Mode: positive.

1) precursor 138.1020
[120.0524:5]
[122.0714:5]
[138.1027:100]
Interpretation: C7H12N3+; most likely C7H11N3 as [M+H]+. No structure assigned. This scan alone may not settle the call. Confidence 0.79. It comes off at 14.6 min.
Candidates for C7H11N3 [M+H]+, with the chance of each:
  2,4,6-triaminotoluene, Cc1c(N)cc(N)cc1N (0.30)
  (2-propan-2-yl-1H-imidazol-5-yl)methanimine, CC(C)c1ncc(C=N)[nH]1 (0.03)
  none of these (0.67)
Annotated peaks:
  122.0714: C6H8N3+ (CH4 lost)
  138.1027: C7H12N3+ precursor

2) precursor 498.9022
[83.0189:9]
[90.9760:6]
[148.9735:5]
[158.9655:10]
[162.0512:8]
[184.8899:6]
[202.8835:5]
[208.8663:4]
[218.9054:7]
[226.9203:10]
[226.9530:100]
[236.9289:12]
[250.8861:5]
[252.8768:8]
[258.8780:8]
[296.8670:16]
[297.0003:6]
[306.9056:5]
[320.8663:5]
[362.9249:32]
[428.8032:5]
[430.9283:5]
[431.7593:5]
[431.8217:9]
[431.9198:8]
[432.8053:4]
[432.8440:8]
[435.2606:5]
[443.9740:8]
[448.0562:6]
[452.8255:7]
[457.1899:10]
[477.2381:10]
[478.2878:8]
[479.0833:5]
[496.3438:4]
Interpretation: Likely inorganic or metal-containing ion. Confidence 0.65. It comes off at 14.7 min.

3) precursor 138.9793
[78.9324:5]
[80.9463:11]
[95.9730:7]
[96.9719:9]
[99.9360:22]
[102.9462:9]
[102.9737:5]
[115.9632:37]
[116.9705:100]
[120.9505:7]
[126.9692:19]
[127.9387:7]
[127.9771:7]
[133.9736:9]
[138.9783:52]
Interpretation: Likely inorganic or metal-containing ion. Confidence 0.80. It comes off at 14.7 min.

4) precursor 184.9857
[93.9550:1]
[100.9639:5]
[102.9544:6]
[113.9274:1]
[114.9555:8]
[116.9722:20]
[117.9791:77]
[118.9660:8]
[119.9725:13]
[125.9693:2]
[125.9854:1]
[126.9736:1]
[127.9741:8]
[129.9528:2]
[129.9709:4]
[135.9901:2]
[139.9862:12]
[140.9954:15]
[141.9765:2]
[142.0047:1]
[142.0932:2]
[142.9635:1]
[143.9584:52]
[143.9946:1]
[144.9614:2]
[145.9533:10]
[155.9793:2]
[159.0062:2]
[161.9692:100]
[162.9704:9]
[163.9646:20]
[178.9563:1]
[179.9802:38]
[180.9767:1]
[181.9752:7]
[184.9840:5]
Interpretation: Likely inorganic or metal-containing ion. Confidence 0.80. It comes off at 14.7 min.

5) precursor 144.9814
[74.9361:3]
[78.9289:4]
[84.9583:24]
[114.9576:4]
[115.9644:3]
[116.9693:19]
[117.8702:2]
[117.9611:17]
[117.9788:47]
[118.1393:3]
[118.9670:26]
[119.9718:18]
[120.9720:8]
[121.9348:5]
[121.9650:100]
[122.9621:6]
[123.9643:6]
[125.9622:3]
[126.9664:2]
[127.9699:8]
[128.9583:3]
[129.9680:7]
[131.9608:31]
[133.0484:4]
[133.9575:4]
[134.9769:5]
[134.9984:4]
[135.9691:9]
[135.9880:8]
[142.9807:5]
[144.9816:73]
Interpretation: Likely inorganic or metal-containing ion. Confidence 0.80. It comes off at 14.7 min.

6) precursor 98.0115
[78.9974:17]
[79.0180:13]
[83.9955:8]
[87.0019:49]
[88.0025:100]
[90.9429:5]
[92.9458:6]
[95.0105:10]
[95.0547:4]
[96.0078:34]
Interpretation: No confident match or formula. It comes off at 14.7 min.

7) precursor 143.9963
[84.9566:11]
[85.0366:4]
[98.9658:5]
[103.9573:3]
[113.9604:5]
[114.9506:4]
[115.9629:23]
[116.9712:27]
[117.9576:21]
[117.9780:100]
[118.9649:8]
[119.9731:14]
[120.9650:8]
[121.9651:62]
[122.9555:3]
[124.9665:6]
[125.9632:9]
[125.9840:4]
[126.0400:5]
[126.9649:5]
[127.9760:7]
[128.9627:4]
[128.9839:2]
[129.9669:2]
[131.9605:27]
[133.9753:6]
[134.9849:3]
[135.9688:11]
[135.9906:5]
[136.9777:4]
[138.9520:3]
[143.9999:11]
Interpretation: Likely inorganic or metal-containing ion. Confidence 0.80. It comes off at 14.7 min.

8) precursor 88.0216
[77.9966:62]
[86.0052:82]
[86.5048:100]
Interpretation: The ion is C3H6NS+. This scan alone may not settle the call. It comes off at 14.7 min.

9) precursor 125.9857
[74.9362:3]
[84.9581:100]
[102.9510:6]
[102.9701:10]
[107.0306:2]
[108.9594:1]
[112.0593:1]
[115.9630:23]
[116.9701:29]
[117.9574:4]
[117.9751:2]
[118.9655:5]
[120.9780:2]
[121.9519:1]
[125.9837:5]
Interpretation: Likely inorganic or metal-containing ion. Confidence 0.80. It comes off at 14.7 min.

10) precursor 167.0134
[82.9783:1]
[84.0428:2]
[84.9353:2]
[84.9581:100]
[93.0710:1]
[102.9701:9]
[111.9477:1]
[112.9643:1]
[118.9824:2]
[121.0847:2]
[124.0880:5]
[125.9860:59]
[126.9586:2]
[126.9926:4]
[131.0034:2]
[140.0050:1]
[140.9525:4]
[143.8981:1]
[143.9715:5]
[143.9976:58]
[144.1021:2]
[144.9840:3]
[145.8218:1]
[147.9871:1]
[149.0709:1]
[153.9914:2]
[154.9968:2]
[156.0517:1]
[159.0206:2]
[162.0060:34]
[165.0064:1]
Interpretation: Likely inorganic or metal-containing ion. Confidence 0.80. It comes off at 14.7 min.

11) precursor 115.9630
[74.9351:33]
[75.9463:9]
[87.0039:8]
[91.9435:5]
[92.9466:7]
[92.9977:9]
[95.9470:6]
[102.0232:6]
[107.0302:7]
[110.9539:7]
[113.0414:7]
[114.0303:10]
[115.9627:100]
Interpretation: Likely inorganic or metal-containing ion. This scan alone may not settle the call. Confidence 0.63. It comes off at 14.8 min.

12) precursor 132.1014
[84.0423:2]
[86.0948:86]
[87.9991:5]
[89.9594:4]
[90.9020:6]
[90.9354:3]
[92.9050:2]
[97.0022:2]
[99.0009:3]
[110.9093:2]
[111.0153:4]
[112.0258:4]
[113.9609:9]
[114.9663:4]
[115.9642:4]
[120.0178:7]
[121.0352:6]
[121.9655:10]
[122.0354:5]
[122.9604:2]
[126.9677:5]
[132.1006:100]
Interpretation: The ion is C6H14NO2+. This scan alone may not settle the call. It comes off at 14.8 min.

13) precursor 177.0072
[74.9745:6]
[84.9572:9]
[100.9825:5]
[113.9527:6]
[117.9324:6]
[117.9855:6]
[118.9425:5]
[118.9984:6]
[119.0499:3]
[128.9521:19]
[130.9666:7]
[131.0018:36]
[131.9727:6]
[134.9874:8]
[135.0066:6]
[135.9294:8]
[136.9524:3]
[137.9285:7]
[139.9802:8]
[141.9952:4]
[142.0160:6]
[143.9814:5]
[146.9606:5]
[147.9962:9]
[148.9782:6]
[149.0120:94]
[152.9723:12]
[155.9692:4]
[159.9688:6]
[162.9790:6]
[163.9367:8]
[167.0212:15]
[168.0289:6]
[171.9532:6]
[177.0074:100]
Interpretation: Likely inorganic or metal-containing ion. Confidence 0.65. It comes off at 14.8 min.

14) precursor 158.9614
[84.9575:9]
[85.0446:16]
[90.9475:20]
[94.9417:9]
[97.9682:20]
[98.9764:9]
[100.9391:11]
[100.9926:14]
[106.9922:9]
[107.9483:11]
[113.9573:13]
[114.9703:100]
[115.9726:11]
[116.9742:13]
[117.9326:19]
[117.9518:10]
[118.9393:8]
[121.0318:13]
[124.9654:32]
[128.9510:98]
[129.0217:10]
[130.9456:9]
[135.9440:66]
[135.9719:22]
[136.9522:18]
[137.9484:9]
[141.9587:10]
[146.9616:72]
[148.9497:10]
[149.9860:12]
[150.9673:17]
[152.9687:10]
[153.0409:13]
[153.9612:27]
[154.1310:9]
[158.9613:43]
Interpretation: Likely inorganic or metal-containing ion. Confidence 0.65. It comes off at 14.8 min.

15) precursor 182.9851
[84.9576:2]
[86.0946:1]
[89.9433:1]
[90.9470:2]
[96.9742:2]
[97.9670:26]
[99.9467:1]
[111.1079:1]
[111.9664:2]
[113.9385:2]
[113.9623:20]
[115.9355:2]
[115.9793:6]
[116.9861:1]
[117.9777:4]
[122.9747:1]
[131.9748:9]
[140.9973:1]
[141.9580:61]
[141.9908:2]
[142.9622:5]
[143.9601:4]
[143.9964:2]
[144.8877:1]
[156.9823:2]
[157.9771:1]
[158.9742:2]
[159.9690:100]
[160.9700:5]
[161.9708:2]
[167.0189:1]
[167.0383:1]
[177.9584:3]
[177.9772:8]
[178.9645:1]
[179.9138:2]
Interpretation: Likely inorganic or metal-containing ion. Confidence 0.80. It comes off at 14.9 min.

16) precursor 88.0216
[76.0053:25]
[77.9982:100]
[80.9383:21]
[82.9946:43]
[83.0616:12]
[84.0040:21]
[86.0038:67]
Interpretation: The ion is C3H6NS+. This scan alone may not settle the call. It comes off at 14.9 min.

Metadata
Organism or sample type: Mus musculus
Instrument: maXis
Preparation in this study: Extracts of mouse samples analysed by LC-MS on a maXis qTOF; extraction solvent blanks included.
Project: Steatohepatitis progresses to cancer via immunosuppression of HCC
Keywords: HCC, NAFLD, NASH
Repository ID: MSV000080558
